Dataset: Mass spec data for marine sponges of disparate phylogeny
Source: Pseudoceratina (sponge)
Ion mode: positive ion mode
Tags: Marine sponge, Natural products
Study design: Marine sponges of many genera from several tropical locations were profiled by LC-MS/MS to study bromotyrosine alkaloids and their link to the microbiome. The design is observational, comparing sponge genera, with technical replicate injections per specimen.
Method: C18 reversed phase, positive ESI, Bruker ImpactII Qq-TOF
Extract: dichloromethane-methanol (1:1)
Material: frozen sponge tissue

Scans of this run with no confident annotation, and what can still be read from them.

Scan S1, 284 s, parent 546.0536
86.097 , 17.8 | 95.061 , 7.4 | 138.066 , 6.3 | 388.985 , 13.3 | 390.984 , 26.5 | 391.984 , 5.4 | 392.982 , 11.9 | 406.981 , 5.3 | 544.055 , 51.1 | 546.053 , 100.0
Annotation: Low-mass fragments fit 95.061 C5H7N2+, 86.097 C5H12N+.

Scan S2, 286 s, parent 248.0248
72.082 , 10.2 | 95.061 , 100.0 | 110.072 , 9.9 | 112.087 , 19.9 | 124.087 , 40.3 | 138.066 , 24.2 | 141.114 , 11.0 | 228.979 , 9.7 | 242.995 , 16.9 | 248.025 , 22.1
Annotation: Candidate ion formulas, none certain: C8H11ClN3O2S+ (69% of fragment height).

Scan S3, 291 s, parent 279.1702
86.097 , 5.7 = C5H12N+ loss of C10H11NO3 | 96.057 , 10.8 | 97.064 , 9.0 = C6H9O+ loss of C9H14N2O2 | 98.072 , 8.7 | 109.064 , 17.1 = C7H9O+ loss of C8H14N2O2 | 110.072 , 100.0 | 120.081 , 32.2 = C8H10N+ loss of C7H13NO3 | 122.072 , 10.4 | 265.013 , 5.5 | 279.170 , 5.6 = C15H23N2O3+ precursor
Annotation: [M+H]+ of C15H22N2O3; a weak lead is 2-[[(2S)-2-amino-3-phenylpropanoyl]amino]hexanoic acid, CCCCC(NC(=O)C(N)Cc1ccccc1)C(=O)O or something close to it. Class: Carboxylic acids and derivatives. A better scan would help confirm this. Confidence 0.52.

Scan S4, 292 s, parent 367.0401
68.050 , 3.4 | 82.053 , 4.3 | 95.061 , 100.0 = C5H7N2+ | 96.064 , 5.8 | 112.087 , 24.1 = C5H10N3+ | 138.066 , 25.8 = C6H8N3O+ | 165.077 , 6.1 = C7H9N4O+ | 184.960 , 15.8 = C7H6BrO+ loss of C7H10N4O2 | 186.958 , 13.6 | 367.040 , 93.3 = C14H16BrN4O3+ precursor
Annotation: [M+H]+ of C14H15BrN4O3; best candidate, uncertain: O=C(NCCc1cnc[nH]1)C(Cc1ccc(O)c(Br)c1)=NO. Confidence 0.55.
Ranked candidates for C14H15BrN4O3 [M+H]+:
O=C(NCCc1cnc[nH]1)C(Cc1ccc(O)c(Br)c1)=NO: 0.55
something else: 0.45

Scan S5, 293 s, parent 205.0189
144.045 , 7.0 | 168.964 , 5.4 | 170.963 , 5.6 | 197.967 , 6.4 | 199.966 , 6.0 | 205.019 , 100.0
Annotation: Reads as inorganic or metal-containing ion. A better scan would help confirm this. Confidence 0.78.

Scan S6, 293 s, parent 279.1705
86.097 , 5.8 = C5H12N+ loss of C10H11NO3 | 96.056 , 9.5 | 97.064 , 8.0 = C6H9O+ loss of C9H14N2O2 | 98.071 , 9.1 | 109.064 , 17.3 = C7H9O+ loss of C8H14N2O2 | 110.071 , 100.0 | 120.081 , 22.4 = C8H10N+ loss of C7H13NO3 | 122.071 , 14.3 | 127.098 , 5.5 | 265.014 , 5.5
Annotation: [M+H]+ of C15H22N2O3; a weak lead is 2-[[(2S)-2-amino-3-phenylpropanoyl]amino]hexanoic acid, CCCCC(NC(=O)C(N)Cc1ccccc1)C(=O)O or something close to it. Class: Carboxylic acids and derivatives. A better scan would help confirm this. Confidence 0.52.

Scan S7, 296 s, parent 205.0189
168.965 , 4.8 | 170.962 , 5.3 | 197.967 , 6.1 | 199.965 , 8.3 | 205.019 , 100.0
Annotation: Reads as inorganic or metal-containing ion. Confidence 0.80.

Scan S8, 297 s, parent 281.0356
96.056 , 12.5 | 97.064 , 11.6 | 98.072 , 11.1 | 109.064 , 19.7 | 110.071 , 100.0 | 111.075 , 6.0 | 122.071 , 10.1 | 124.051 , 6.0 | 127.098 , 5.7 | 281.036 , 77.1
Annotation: Candidate ion formulas, none certain: C8H14N2O5PS+ (90% of fragment height).

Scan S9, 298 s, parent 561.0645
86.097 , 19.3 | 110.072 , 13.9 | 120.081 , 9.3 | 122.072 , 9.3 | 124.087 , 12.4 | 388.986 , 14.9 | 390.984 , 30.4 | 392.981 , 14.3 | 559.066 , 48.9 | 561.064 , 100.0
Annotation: Low-mass fragments fit 120.081 C8H10N+, 86.097 C5H12N+.

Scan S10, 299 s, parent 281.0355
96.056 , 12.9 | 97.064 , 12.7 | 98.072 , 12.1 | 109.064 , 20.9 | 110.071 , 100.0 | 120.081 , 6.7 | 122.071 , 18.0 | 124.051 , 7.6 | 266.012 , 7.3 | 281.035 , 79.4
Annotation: Candidate ion formulas, none certain: C12H11Cl2N4+ (86% of fragment height).

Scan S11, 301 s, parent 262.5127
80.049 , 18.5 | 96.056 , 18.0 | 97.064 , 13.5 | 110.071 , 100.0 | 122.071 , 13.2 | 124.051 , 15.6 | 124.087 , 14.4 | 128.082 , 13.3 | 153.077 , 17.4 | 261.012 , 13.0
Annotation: Unknown.

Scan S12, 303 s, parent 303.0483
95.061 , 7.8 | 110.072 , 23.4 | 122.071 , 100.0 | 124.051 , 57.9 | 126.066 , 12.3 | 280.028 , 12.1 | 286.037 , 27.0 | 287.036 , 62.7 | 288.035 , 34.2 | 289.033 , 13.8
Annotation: Ion formula C13H17BrN2Na+; adduct and structure open. Another ion of the same compound would help confirm this. Much of the strong signal is not assigned to this ion.

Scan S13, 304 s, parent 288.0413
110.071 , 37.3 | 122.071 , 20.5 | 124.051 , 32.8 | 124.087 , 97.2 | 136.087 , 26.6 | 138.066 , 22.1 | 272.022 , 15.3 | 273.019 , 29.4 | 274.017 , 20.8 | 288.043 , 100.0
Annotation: No confident match or formula.

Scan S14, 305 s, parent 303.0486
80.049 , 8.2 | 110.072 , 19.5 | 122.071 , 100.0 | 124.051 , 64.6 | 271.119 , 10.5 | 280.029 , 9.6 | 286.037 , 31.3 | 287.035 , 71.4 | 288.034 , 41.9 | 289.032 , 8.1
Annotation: Tentative composition C13H17BrN2Na+. Another ion of the same compound would help confirm this. Much of the strong signal is not assigned to this ion.

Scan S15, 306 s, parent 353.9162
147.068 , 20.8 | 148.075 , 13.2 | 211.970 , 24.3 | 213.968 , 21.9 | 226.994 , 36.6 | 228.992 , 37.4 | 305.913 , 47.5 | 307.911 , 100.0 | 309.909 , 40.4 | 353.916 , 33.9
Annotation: Reads as inorganic or metal-containing ion. Confidence 0.80.

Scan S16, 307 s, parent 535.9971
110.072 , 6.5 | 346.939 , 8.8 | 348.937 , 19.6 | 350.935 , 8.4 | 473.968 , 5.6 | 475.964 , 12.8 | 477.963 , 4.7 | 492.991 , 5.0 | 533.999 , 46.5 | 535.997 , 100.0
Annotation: Mass differences fit HNCO to 492.991.

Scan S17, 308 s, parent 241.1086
130.065 , 12.9 = C9H8N+ loss of C4H5N3O | 133.053 , 3.3 | 155.060 , 17.2 = C10H7N2+ loss of C3H6N2O | 157.076 , 32.3 = C10H9N2+ loss of C3H4N2O | 158.079 , 3.9 | 161.047 , 8.4 = C7H5N4O+ loss of C6H8 | 185.071 , 3.0 = C11H9N2O+ loss of C2H4N2 | 241.108 , 100.0 = C13H13N4O+ precursor
Annotation: C13H13N4O+; most likely C13H12N4O as [M+H]+. No structure assigned. Confidence 0.87.
Ranked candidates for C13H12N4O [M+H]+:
CN1C(=N)NC(=Cc2c[nH]c3ccccc23)C1=O: 0.25
CNc1nc(O)c(C=C2C=Nc3ccccc32)[nH]1: 0.19
5-isoquinolin-4-yl-2-methyliminoimidazolidin-4-one, CN=C1NC(=O)C(c2cncc3ccccc23)N1: 0.07
CN1C(=N)NC(=O)C1=Cc1c[nH]c2ccccc12: 0.05
something else: 0.44

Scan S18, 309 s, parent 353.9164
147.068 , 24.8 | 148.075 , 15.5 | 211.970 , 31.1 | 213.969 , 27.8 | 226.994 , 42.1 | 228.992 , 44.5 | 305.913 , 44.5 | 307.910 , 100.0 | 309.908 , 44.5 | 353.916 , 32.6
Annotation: Reads as inorganic or metal-containing ion. Confidence 0.80.

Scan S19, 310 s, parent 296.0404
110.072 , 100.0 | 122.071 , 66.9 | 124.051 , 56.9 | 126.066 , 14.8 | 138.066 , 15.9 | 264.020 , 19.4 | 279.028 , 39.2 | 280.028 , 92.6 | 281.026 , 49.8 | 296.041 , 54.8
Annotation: Unknown.

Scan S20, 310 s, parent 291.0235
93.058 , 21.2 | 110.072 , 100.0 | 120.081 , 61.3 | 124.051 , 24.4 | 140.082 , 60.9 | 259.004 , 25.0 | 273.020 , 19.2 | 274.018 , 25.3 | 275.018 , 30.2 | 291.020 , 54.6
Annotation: Not annotated.

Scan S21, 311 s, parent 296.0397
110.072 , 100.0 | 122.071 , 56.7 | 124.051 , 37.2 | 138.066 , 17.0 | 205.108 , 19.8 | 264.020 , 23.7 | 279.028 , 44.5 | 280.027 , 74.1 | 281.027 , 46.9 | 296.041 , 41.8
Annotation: No confident match or formula.

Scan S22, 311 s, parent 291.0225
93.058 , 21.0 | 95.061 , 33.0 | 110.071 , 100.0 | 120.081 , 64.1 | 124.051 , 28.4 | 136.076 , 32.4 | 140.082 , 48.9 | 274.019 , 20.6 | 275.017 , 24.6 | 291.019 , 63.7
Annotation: Not annotated.

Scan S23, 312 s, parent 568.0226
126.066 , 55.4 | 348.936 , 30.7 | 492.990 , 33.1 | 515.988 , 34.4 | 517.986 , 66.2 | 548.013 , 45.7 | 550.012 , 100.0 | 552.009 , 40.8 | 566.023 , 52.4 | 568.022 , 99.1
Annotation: Mass differences fit H2O to 550.012, HF to 548.013, C2H5NO2 to 492.990.

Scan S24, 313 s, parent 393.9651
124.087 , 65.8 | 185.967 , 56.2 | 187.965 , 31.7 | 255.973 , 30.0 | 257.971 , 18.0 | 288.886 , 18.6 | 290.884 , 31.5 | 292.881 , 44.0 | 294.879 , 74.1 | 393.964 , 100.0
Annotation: Reads as inorganic or metal-containing ion. Confidence 0.80.

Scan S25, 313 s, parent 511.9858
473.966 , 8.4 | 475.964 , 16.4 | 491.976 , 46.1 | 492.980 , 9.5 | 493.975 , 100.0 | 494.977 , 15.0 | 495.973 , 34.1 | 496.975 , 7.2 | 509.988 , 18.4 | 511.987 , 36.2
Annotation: Reads as inorganic or metal-containing ion. Confidence 0.80.

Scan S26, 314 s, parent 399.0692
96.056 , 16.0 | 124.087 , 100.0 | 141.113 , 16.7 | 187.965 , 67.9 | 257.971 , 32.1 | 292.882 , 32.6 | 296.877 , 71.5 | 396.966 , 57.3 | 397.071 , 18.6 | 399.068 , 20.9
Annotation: Reads as inorganic or metal-containing ion. Confidence 0.80.

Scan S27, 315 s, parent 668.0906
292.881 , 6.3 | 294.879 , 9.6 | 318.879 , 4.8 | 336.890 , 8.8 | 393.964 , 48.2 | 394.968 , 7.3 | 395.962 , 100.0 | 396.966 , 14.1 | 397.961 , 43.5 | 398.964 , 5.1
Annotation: Reads as inorganic or metal-containing ion. Confidence 0.80.

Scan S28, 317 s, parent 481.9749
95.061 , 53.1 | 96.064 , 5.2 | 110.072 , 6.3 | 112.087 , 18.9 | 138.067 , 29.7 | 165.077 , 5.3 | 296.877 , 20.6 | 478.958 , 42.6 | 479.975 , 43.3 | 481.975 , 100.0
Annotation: Low-mass fragments fit 95.061 C5H7N2+.

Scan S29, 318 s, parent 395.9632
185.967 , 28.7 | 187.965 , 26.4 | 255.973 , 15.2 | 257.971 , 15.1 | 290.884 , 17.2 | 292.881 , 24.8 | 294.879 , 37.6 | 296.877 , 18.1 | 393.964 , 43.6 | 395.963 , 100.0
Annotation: Reads as inorganic or metal-containing ion. Confidence 0.80.

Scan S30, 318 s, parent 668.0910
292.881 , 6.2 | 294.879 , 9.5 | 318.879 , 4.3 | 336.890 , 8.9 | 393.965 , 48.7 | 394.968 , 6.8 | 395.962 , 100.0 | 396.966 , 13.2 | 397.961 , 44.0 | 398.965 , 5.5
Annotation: Reads as inorganic or metal-containing ion. Confidence 0.80.

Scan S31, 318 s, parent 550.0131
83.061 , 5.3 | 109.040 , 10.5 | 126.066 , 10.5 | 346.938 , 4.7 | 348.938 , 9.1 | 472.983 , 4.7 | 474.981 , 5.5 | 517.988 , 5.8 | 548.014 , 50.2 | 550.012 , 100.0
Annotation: Mass differences fit CH4O to 517.988, C2H5NO2 to 474.981. Low-mass fragments fit 83.061 C4H7N2+.

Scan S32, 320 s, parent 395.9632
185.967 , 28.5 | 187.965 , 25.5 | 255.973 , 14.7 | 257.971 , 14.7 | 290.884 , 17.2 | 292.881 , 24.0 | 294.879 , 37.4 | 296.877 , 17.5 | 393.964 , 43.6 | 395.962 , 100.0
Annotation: Reads as inorganic or metal-containing ion. Confidence 0.80.

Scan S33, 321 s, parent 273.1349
130.065 , 7.5 = C9H8N+ loss of C5H9N3O2 | 142.061 , 9.9 = C5H8N3O2+ loss of C9H9N | 155.060 , 13.2 = C10H7N2+ loss of C4H10N2O2 | 157.076 , 38.8 = C10H9N2+ loss of C4H8N2O2 | 158.079 , 4.1 | 185.071 , 4.3 = C11H9N2O+ loss of C3H8N2O | 196.087 , 4.5 = C12H10N3+ loss of C2H7NO2 | 241.108 , 100.0 = C13H13N4O+ loss of CH4O | 242.111 , 14.4 | 273.134 , 6.4 = C14H17N4O2+ precursor
Annotation: Tentative composition C14H17N4O2+. Another ion of the same compound would help confirm this. Confidence 0.82.

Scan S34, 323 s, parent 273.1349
130.065 , 7.9 = C9H8N+ loss of C5H9N3O2 | 142.061 , 10.2 = C5H8N3O2+ loss of C9H9N | 155.060 , 13.6 = C10H7N2+ loss of C4H10N2O2 | 157.076 , 39.3 = C10H9N2+ loss of C4H8N2O2 | 158.079 , 4.8 | 184.959 , 5.6 | 196.087 , 5.0 = C12H10N3+ loss of C2H7NO2 | 241.108 , 100.0 = C13H13N4O+ loss of CH4O | 242.111 , 14.7 | 273.135 , 7.4 = C14H17N4O2+ precursor
Annotation: Tentative composition C14H17N4O2+. Another ion of the same compound would help confirm this. Confidence 0.75.
